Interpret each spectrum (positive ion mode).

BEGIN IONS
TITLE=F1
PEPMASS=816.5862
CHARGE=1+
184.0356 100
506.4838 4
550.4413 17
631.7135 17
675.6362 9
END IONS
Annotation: Ion formula probably C48H83NO7P+. A better scan would help confirm this. Retention time: 54.3 min.

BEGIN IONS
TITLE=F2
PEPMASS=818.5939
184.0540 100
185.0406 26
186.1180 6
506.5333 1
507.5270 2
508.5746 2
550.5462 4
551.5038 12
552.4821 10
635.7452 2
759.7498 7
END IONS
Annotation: Ion formula probably C48H83NO7P+. What was isolated is the M+2 isotope of that ion. Retention time: 54.4 min.

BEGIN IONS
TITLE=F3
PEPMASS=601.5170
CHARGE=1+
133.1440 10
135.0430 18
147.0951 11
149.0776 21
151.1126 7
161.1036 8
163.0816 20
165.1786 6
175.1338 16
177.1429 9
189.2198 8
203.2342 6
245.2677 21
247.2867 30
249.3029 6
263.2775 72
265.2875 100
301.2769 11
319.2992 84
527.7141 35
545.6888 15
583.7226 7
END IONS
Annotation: Ion formula probably C39H69O4+. Retention time: 54.5 min.

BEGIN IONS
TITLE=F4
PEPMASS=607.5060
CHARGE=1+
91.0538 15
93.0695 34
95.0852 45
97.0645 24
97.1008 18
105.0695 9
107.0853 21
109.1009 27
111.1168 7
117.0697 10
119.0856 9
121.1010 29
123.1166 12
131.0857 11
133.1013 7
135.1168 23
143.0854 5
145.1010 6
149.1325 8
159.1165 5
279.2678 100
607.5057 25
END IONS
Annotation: Ion formula probably C41H67O3+. Retention time: 54.6 min.
Peak assignments: 91.0538 C7H7+; 93.0695 C7H9+; 95.0852 C7H11+; 97.0645 C6H9O+; 97.1008 C7H13+; 105.0695 C8H9+; 107.0853 C8H11+; 109.1009 C8H13+; 111.1168 C8H15+; 117.0697 C9H9+; 119.0856 C9H11+; 121.1010 C9H13+; 123.1166 C9H15+; 131.0857 C10H11+; 133.1013 C10H13+; 135.1168 C10H15+; 143.0854 C11H11+; 145.1010 C11H13+; 149.1325 C11H17+; 159.1165 C12H15+; 279.2678 C19H35O+; 607.5057 precursor

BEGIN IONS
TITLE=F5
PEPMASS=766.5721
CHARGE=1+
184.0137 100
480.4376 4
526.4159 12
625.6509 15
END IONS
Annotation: Probably PC 36:3, C44H82NO8P, as [M+H-H2O]+. Retention time: 54.8 min.

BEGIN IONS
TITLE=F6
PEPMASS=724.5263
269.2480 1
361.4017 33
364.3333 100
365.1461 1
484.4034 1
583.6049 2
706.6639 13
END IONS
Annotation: Composition C41H75NO7P+; not identified further. Class: Glycerophospholipids. A better scan would help confirm this. Retention time: 55.2 min.

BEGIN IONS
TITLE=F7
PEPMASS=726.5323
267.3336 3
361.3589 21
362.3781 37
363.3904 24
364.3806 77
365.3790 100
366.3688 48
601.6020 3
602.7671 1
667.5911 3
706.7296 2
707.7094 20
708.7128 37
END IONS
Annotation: Ion formula probably C41H75NO7P+. What was isolated is the M+2 isotope of that ion. Retention time: 55.2 min.

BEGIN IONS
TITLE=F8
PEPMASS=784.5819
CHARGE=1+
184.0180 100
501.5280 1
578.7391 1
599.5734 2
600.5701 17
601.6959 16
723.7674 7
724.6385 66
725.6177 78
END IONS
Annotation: Ion formula probably C44H83NO8P+. Much of the strong signal is not assigned to this ion. Retention time: 55.3 min.

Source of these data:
Organism: Papio anubis
MS platform: LTQ Orbitrap Velos (Thermo Scientific)
Material: fetal cardiac tissue
Title: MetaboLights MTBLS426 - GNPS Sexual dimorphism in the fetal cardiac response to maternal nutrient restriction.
